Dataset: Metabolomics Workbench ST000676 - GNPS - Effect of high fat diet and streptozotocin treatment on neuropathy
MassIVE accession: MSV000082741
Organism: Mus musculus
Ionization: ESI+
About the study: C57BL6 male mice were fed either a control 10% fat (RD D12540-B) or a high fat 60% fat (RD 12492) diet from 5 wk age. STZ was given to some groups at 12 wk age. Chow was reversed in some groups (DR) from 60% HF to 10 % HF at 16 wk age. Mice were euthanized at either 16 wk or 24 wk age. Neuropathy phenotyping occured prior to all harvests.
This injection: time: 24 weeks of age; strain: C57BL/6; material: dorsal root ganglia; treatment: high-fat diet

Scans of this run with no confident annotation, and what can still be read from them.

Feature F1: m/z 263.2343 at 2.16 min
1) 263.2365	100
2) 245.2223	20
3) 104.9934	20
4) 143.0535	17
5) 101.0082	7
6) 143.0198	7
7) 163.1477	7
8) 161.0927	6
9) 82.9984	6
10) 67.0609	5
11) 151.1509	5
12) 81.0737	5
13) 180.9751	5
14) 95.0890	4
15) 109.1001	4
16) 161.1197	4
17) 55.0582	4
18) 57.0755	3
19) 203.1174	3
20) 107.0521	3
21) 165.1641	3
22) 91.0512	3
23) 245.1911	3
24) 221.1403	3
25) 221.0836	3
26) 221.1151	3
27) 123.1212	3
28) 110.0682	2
Unassigned.

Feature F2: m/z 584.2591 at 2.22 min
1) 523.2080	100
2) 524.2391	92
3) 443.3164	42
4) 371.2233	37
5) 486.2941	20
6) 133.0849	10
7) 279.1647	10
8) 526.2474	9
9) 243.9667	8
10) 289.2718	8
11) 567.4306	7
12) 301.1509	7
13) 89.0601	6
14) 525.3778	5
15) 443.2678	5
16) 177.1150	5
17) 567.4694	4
Neutral losses: C2H4O2 to 524.2391. Fragments with one fitting formula: 89.0601 C4H9O2+.

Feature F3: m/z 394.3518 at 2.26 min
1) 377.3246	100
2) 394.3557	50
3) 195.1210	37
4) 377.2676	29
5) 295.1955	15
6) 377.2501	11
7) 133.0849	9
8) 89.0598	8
Neutral losses: NH3 to 377.3246. Fragments with one fitting formula: 89.0598 C4H9O2+.

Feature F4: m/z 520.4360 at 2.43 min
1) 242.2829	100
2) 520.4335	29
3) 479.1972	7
Ranked ion formulas (unconfirmed): C32H58NO4+, score 0.58.

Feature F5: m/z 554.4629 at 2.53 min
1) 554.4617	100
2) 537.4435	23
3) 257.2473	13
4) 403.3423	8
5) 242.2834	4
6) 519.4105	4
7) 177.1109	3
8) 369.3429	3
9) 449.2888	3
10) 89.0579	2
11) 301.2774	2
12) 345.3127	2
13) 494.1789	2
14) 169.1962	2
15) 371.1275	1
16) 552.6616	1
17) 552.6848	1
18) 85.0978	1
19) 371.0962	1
Tentative composition C29H64NO8+. This spectrum alone may not be enough to confirm it.

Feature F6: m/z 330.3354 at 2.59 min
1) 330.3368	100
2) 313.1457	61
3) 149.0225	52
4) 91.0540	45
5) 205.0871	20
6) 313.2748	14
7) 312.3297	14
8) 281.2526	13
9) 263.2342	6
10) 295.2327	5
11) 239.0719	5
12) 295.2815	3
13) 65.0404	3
Tentative composition C20H44NO2+. Some main peaks are unassigned, so the spectrum may be mixed.

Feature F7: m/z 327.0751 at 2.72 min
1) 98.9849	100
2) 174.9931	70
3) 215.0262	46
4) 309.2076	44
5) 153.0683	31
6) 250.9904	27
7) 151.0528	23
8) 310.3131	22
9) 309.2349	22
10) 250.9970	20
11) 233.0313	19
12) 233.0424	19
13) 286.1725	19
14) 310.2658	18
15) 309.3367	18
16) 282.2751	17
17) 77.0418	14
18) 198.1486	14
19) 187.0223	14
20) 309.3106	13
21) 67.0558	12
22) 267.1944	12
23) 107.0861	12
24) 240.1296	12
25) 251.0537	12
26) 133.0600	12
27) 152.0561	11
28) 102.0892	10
Fragments with one fitting formula: 107.0861 C8H11+.

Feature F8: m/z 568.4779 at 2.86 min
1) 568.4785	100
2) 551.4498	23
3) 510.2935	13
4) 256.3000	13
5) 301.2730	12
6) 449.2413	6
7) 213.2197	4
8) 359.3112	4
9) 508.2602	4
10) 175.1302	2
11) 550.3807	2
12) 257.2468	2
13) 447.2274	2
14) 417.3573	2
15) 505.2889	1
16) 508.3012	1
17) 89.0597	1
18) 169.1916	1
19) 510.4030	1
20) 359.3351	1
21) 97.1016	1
Neutral losses: NH3 to 551.4498. Tentative composition C30H66NO8+. Class: Organooxygen compounds. A better scan would help confirm this. Estimated probability 0.71.

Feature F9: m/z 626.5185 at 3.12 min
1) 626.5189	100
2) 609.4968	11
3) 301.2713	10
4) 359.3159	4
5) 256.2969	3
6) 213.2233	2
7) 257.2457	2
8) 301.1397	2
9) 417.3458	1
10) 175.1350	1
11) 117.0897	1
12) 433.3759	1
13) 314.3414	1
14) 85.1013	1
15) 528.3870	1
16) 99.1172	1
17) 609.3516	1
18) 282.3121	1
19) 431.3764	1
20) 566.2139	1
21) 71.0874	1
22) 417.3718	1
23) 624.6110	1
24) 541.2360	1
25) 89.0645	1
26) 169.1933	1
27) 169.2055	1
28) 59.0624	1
Fragments with one fitting formula: 99.1172 C7H15+, 85.1013 C6H13+.

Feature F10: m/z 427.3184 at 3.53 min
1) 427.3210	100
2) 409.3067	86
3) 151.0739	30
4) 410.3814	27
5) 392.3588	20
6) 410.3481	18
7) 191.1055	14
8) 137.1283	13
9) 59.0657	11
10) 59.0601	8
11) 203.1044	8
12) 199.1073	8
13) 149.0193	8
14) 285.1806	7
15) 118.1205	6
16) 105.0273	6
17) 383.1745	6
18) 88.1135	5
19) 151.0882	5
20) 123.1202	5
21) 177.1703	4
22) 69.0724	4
Neutral losses: H2O to 409.3067. Fragments with one fitting formula: 59.0601 C2H7N2+.

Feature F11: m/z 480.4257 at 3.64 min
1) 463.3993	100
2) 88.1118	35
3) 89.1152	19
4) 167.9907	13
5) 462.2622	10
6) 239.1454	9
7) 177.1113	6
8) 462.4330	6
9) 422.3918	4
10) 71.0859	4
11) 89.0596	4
Neutral losses: NH3 to 463.3993. Fragments: 463.3993 C26H55O6+, 71.0859 C5H11+. Tentative composition C26H58NO6+. Estimated probability 0.89.

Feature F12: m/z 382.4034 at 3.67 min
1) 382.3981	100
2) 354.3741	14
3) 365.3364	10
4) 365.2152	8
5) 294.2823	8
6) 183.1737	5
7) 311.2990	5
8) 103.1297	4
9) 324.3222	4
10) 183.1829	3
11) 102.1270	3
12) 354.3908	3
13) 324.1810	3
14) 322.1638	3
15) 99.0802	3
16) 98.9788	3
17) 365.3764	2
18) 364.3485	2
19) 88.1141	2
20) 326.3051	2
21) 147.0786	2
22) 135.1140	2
Neutral losses: NH3 to 365.3764. Fragment formulas: 354.3741 C23H48NO+, 183.1737 C12H23O+, 102.1270 C6H16N+. Tentative composition C25H52NO+.

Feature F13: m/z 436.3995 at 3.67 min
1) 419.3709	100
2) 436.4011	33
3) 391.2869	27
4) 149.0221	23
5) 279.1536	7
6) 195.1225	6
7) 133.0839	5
Fragments: 419.3709 C24H51O5+, 195.1225 C8H19O5+. Likely formula C24H50O5 ([M+NH4]+, ion C24H54NO5+). Class: Organooxygen compounds. Estimated probability 0.73.
Structure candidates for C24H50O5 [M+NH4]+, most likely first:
  2-[2-[2-(2-hexadecoxyethoxy)ethoxy]ethoxy]ethanol, CCCCCCCCCCCCCCCCOCCOCCOCCOCCO 0.38
  something else 0.62

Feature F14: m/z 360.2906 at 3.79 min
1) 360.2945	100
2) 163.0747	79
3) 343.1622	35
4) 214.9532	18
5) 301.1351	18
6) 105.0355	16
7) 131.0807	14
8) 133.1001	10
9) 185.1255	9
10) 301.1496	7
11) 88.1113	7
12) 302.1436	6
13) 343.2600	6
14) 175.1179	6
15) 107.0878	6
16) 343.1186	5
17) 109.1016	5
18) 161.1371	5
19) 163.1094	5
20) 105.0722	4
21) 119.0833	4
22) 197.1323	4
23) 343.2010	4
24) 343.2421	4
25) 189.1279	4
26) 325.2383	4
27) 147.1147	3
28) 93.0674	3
Fragments with one fitting formula: 131.0807 C5H11N2O2+, 109.1016 C8H13+, 88.1113 C5H14N+.

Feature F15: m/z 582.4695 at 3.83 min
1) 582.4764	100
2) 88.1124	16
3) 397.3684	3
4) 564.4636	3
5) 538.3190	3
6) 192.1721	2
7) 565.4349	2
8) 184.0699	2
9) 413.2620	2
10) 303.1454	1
Fragments with one fitting formula: 88.1124 C5H14N+. Ranked ion formulas (unconfirmed): C34H64NO6+, score 0.12.

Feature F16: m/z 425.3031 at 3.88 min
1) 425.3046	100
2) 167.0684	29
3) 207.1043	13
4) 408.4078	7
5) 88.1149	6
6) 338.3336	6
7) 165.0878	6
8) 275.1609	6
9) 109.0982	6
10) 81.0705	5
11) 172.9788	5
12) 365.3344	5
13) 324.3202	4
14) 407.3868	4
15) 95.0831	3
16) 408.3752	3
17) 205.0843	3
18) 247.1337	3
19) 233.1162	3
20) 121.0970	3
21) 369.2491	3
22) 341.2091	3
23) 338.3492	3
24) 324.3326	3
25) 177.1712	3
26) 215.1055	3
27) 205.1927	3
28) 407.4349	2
Fragment formulas: 341.2091 C22H29O3+, 247.1337 C15H19O3+, 233.1162 C14H17O3+, 81.0705 C6H9+. Tentative composition C28H41O3+.

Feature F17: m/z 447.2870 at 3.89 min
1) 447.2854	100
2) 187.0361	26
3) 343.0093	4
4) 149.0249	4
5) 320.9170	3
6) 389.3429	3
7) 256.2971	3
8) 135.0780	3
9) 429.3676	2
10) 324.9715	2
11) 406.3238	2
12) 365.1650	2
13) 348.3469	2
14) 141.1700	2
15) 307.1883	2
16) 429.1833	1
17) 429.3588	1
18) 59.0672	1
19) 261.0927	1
Tentative composition C28H40NaO3+. Another ion of the same compound would help confirm this. Estimated probability 0.56.

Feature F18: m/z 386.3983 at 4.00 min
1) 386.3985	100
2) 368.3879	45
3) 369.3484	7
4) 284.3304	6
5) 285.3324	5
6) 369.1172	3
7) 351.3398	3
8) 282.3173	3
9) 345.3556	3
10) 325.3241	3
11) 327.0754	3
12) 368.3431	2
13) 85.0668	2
Neutral losses: H2O to 368.3879. Likely formula C24H51NO2 ([M+H]+, ion C24H52NO2+). A better scan would help confirm this. Estimated probability 0.72.

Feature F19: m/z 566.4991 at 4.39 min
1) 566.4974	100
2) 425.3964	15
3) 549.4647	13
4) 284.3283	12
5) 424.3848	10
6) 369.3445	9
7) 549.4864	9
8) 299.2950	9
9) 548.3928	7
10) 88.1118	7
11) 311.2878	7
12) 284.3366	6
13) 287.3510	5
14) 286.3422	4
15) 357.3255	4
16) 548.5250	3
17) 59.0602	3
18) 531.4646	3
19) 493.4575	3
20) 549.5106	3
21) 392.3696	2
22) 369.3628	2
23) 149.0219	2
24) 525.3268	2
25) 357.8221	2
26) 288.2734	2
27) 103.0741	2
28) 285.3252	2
Neutral losses: H2O + NH3 to 531.4646. Fragments with one fitting formula: 88.1118 C5H14N+, 59.0602 C2H7N2+.
